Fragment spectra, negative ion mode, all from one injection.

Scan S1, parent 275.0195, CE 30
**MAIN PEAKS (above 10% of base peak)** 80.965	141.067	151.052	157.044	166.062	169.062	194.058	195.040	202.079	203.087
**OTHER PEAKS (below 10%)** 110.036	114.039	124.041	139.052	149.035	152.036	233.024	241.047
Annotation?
Small ions: 124.041 C6H6NO2-, 110.036 C4H4N3O-. Eluted at 1.8 min.

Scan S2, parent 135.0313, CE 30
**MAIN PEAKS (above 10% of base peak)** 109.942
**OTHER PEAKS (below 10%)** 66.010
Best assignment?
Best ion formula, uncertain: C5H3N4O-. Much of the strong signal is not assigned to this ion. Eluted at 1.8 min.

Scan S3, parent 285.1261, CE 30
**MAIN PEAKS (above 10% of base peak)** 78.959 [O3P-]	202.079	203.087
**OTHER PEAKS (below 10%)** 80.051	202.102	285.124 [precursor]
Annotation?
Best ion formula, uncertain: C14H22O4P-. Class: Organic phosphoric acids and derivatives. (p = 0.64). Eluted at 1.8 min.
Candidates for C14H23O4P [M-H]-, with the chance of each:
- (2,4-ditert-butylphenyl) dihydrogen phosphate, CC(C)(C)c1ccc(OP(=O)(O)O)c(C(C)(C)C)c1: 0.15
- (4-octylphenyl) dihydrogen phosphate, CCCCCCCCc1ccc(OP(=O)(O)O)cc1: 0.04
- other: 0.81

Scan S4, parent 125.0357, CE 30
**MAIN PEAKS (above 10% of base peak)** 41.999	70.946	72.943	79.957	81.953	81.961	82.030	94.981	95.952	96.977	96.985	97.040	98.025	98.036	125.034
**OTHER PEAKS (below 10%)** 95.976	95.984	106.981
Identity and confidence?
Best ion formula, uncertain: C5H5N2O2-. The spectrum may be mixed. Eluted at 1.8 min.

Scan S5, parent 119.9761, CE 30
**MAIN PEAKS (above 10% of base peak)** 61.988	79.957	93.021	119.976 [precursor]
**OTHER PEAKS (below 10%)** 41.015	41.999 [CNO-]	50.004	59.014	65.015	66.010	71.014	76.970 [CHO2S-]	89.965 [CNO2S-]	89.972	92.025
Which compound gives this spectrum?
Ion formula C2H2NO3S-; adduct and structure open. (p = 0.99) The spectrum may be mixed. Eluted at 1.8 min.

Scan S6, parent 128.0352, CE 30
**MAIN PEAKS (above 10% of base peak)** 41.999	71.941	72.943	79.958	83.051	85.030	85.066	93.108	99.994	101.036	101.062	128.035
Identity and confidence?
Best ion formula, uncertain: C5H6NO3-. The spectrum may be mixed. Eluted at 1.8 min.

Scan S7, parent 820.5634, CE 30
**MAIN PEAKS (above 10% of base peak)** 279.233 [C18H31O2-]	281.248 [C18H33O2-]	282.252
**OTHER PEAKS (below 10%)** 168.043	202.079	203.086	224.069	280.236	506.326	770.570
Identity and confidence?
Best ion formula, uncertain: C44H84ClNO8P-. (p = 0.51). Eluted at 1.8 min.

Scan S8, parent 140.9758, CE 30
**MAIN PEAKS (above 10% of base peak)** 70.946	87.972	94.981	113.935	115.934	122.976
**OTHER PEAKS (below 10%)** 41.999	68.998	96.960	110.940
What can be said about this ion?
Reads as inorganic or metal-containing ion. (p = 0.80). Eluted at 1.8 min.

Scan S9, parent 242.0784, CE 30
**MAIN PEAKS (above 10% of base peak)** 101.036 [C3H5N2O2-]	108.046 [C6H6NO-]	113.036 [C4H5N2O2-]	123.056 [C6H7N2O-]	124.040 [C6H6NO2-]	126.056 [C6H8NO2-]	137.097	141.067 [C6H9N2O2-]	142.071	151.051 [C7H7N2O2-]	152.036 [C7H6NO3-]	152.055	169.062 [C7H9N2O3-]	184.015	195.041 [C8H7N2O4-]	198.114	202.079	203.086
What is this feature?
Best ion formula, uncertain: C9H12N3O5-. (p = 0.82) The spectrum may be mixed. Eluted at 1.8 min.

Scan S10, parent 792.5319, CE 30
**MAIN PEAKS (above 10% of base peak)** 253.217 [C16H29O2-]	279.233 [C18H31O2-]	281.248 [C18H33O2-]
**OTHER PEAKS (below 10%)** 168.043	202.079	224.069	254.221	255.233 [C16H31O2-]	280.237	282.252	478.293	506.325	742.539
What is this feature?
Probably PC 34:2, C42H80NO8P, as [M+Cl]-. (p = 0.73). Eluted at 1.8 min.

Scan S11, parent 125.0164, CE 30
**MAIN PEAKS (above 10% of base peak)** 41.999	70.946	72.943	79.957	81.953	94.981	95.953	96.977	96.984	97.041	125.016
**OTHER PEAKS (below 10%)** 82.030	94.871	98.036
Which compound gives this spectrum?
Reads as inorganic or metal-containing ion. (p = 0.80). Eluted at 1.8 min.

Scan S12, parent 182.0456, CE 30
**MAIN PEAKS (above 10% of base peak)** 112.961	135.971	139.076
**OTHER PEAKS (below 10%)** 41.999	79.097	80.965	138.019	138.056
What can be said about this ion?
Best ion formula, uncertain: C8H8NO4-. Much of the strong signal is not assigned to this ion. Eluted at 1.8 min.

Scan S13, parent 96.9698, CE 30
**MAIN PEAKS (above 10% of base peak)** 41.999	60.993 [CHO3-]	61.988	78.959 [CClO2-]	96.970 [precursor]
**OTHER PEAKS (below 10%)** 44.998 [CHO2-]	68.014	69.009	77.970	78.967	80.014
Which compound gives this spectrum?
Best ion formula, uncertain: CH2ClO3-. Class: Carboxylic acids and derivatives. (p = 0.82). Eluted at 1.8 min.

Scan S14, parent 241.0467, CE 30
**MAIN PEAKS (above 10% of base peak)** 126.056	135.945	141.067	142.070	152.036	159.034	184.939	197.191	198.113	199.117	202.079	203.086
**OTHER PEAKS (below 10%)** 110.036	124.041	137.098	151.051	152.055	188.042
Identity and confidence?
Ion formula C9H9N2O6-; adduct and structure open. A better scan would help confirm this. Much of the strong signal is not assigned to this ion. Eluted at 1.8 min.

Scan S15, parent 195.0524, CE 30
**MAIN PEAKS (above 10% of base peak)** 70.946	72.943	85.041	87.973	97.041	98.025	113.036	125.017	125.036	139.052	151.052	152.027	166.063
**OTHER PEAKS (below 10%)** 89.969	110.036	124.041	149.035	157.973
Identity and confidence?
Small ions: 139.052 C6H7N2O2-, 125.036 C5H5N2O2-, 113.036 C4H5N2O2-, 110.036 C4H4N3O-, 98.025 C4H4NO2-, 97.041 C4H5N2O-, 85.041 C3H5N2O-. Eluted at 1.8 min.

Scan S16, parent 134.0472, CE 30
**MAIN PEAKS (above 10% of base peak)** 134.047 [precursor]
**OTHER PEAKS (below 10%)** 65.014 [C3HN2-]	66.010	80.965	92.025 [C4H2N3-]	93.021	107.036 [C4H3N4-]	108.031
Which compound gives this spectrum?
C5H4N5-; most likely C5H5N5 as [M-H]-. No structure assigned. (p = 0.97). Eluted at 1.8 min.

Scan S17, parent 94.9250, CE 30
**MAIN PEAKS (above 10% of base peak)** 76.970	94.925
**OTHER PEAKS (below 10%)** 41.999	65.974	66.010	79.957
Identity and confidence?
Reads as inorganic or metal-containing ion. (p = 0.80). Eluted at 1.8 min.

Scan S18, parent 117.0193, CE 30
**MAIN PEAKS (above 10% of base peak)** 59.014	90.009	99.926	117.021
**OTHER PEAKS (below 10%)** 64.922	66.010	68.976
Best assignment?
Ion formula C4H5O4-; adduct and structure open. The spectrum may be mixed. Eluted at 1.8 min.

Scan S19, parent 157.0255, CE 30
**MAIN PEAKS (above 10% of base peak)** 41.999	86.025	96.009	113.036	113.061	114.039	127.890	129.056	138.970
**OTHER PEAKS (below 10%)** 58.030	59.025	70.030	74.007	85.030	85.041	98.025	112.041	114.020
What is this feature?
Ion formula C5H5N2O4-; adduct and structure open. Eluted at 1.8 min.

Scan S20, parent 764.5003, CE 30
**MAIN PEAKS (above 10% of base peak)** 253.217 [C16H29O2-]	254.221
**OTHER PEAKS (below 10%)** 168.043	202.079	203.086	251.202 [C16H27O2-]	255.234	279.233	478.294	714.509
Which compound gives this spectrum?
Tentatively the lipid PC 32:2 (C40H76NO8P, [M+Cl]-). (p = 0.57). Eluted at 1.8 min.

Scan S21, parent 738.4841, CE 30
**MAIN PEAKS (above 10% of base peak)** 202.079	203.085	225.186 [C14H25O2-]	227.201 [C14H27O2-]	253.217 [C16H29O2-]	254.220
**OTHER PEAKS (below 10%)** 168.043	224.069	228.205	255.231	279.232	281.248 [C18H33O2-]	452.277	688.489
Annotation?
C38H74ClNO8P-; most likely C38H74NO8P as [M+Cl]-. No structure assigned. Class: Glycerophospholipids. (p = 0.89). Eluted at 1.8 min.

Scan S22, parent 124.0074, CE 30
**MAIN PEAKS (above 10% of base peak)** 79.957	94.981 [CH3O3S-]
**OTHER PEAKS (below 10%)** 41.999	44.998 [CHO2-]	59.014 [C2H3O2-]	64.970 [HO2S-]	70.946	81.953	95.976	96.977	124.007 [precursor]
Annotation?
Tentatively Taurine, NCCS(=O)(=O)O (C2H7NO3S, [M-H]-). Class: Organic sulfonic acids and derivatives. (p = 0.55). Eluted at 1.8 min.
Candidates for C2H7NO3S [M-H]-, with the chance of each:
- Taurine, NCCS(=O)(=O)O: 0.55
- other: 0.45

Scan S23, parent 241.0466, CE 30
**MAIN PEAKS (above 10% of base peak)** 101.035 [C3H5N2O2-]	108.045 [C6H6NO-]	123.057 [C6H7N2O-]	124.040 [C6H6NO2-]	126.056 [C6H8NO2-]	141.067 [C6H9N2O2-]	151.051 [C7H7N2O2-]	152.035 [C7H6NO3-]	169.062 [C7H9N2O3-]	195.041 [C8H7N2O4-]	198.114	202.079	203.086
**OTHER PEAKS (below 10%)** 96.046 [C5H6NO-]	98.025 [C4H4NO2-]	113.036 [C4H5N2O2-]	159.035	184.016
What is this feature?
Ion formula C9H9N2O6-; adduct and structure open. Class: Carboxylic acids and derivatives. (p = 0.98). Eluted at 1.8 min.

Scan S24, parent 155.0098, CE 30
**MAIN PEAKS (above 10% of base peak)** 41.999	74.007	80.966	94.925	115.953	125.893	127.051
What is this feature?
Best ion formula, uncertain: C5H3N2O4-. Much of the strong signal is not assigned to this ion. Eluted at 1.8 min.

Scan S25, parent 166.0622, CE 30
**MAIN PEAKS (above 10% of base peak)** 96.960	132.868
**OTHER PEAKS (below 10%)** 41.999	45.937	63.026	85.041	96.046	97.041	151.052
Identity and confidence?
Ion formula C7H8N3O2-; adduct and structure open. A better scan would help confirm this. Much of the strong signal is not assigned to this ion. Eluted at 1.8 min.

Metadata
Acquired on: Thermo Orbitrap Exploris 120
Preparation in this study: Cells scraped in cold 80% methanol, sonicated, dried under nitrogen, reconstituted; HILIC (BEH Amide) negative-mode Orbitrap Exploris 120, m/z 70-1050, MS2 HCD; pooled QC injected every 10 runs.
Run type: pooled QC
Run details: chromatography: HILIC; ACQUITY UPLC BEH Amide (150 x 2.1 mm, 1.7 μm); material: Tumor cells
Project: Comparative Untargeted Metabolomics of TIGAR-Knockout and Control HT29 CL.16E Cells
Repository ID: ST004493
